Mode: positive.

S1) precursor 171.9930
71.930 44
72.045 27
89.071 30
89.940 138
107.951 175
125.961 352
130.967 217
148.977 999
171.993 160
Reads as inorganic or metal-containing ion. Retention time: 246 s.

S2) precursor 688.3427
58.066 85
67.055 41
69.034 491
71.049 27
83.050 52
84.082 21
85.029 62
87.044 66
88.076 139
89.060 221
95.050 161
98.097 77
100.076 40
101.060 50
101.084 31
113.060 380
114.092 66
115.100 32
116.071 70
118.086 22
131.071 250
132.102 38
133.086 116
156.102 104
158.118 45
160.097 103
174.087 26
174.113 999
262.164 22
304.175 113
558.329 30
By mass alone: 174.113 C8H16NO3+, 160.097 C7H14NO3+, 156.102 C8H14NO2+, 133.086 C6H13O3+, 131.071 C6H11O3+, 116.071 C5H10NO2+, 114.092 C6H12NO+, 113.060 C6H9O2+, 101.060 C5H9O2+, 98.097 C6H12N+, 89.060 C4H9O2+, 87.044 C4H7O2+, 85.029 C4H5O2+, 83.050 C5H7O+. Possible markers: 89.060 (polyethylene glycol unit). Retention time: 257 s.

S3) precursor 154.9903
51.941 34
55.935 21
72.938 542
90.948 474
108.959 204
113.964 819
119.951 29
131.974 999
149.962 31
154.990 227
Reads as inorganic or metal-containing ion. Retention time: 256 s.

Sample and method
MS platform: Q Exactive HF
Preparation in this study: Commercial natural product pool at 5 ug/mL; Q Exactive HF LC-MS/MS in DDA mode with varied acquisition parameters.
Dose: 5 ug/mL
Material: commercial natural products pool
Method: DDA, AGC target 1E6
Dataset: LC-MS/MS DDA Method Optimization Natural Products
